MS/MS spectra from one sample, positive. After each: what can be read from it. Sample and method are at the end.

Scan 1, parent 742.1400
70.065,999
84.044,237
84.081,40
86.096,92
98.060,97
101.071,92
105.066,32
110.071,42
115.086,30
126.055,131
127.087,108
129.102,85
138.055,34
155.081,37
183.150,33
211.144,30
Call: Low-mass fragments fit 127.087 C6H11N2O+, 101.071 C4H9N2O+, 98.060 C5H8NO+, 86.096 C5H12N+, 84.044 C4H6NO+, 70.065 C4H8N+. Formula: undetermined. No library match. Retention 190 s.

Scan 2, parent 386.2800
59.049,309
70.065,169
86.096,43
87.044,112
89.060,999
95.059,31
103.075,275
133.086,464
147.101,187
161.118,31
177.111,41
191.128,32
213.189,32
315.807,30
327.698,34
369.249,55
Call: Low-mass fragments fit 133.086 C6H13O3+, 89.060 C4H9O2+, 87.044 C4H7O2+, 70.065 C4H8N+, 59.049 C3H7O+. Formula: undetermined. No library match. Retention 185 s.

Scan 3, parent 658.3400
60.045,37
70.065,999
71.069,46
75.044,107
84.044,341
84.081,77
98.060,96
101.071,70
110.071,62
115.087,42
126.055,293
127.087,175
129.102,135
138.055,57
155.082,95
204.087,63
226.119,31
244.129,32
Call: Low-mass fragments fit 155.082 C7H11N2O2+, 138.055 C7H8NO2+, 129.102 C6H13N2O+, 127.087 C6H11N2O+, 126.055 C6H8NO2+, 110.071 C5H8N3+, 101.071 C4H9N2O+, 98.060 C5H8NO+, 84.081 C5H10N+, 84.044 C4H6NO+, 75.044 C3H7O2+, 70.065 C4H8N+. Formula: undetermined. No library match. Retention 133 s.

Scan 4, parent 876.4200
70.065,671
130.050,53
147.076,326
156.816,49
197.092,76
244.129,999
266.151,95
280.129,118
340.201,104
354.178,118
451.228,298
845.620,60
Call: Low-mass fragments fit 147.076 C5H11N2O3+, 130.050 C5H8NO3+, 70.065 C4H8N+. Formula: undetermined. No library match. Retention 106 s.

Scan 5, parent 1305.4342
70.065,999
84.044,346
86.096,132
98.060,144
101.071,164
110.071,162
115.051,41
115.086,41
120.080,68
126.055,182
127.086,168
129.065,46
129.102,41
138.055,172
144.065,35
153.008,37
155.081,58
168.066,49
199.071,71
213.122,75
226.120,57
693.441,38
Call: Low-mass fragments fit 138.055 C7H8NO2+, 120.080 C8H10N+, 110.071 C5H8N3+, 101.071 C4H9N2O+, 98.060 C5H8NO+, 86.096 C5H12N+, 84.044 C4H6NO+, 70.065 C4H8N+. Formula: undetermined. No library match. Retention 164 s.

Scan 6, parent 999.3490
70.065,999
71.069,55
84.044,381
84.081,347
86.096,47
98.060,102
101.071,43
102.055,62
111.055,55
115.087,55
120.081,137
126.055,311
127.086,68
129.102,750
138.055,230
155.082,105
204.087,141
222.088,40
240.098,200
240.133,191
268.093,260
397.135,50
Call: Low-mass fragments fit 138.055 C7H8NO2+, 120.081 C8H10N+, 115.087 C5H11N2O+, 111.055 C5H7N2O+, 102.055 C4H8NO2+, 84.081 C5H10N+, 84.044 C4H6NO+, 70.065 C4H8N+. Formula: undetermined. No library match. Retention 173 s.

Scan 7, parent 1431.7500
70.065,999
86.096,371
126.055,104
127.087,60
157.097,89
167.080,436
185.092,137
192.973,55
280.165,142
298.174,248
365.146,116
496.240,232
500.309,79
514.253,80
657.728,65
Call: Low-mass fragments fit 157.097 C7H13N2O2+, 127.087 C6H11N2O+, 126.055 C6H8NO2+, 86.096 C5H12N+, 70.065 C4H8N+. Formula: undetermined. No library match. Retention 169 s.

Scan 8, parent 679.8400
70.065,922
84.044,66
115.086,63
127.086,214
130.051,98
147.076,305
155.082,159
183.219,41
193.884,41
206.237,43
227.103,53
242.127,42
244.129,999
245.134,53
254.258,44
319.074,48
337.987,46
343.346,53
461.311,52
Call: Low-mass fragments fit 155.082 C7H11N2O2+, 147.076 C5H11N2O3+, 130.051 C5H8NO3+, 115.086 C5H11N2O+, 84.044 C4H6NO+, 70.065 C4H8N+. Formula: undetermined. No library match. Retention 100 s.

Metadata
Source: Homo sapiens
Acquired on: Q Exactive
Preparation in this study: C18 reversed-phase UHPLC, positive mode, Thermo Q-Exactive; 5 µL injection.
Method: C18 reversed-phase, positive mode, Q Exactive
Time: 19:00
Title: SEED - - part 1 Jan 2018
Tags: SEED, Human
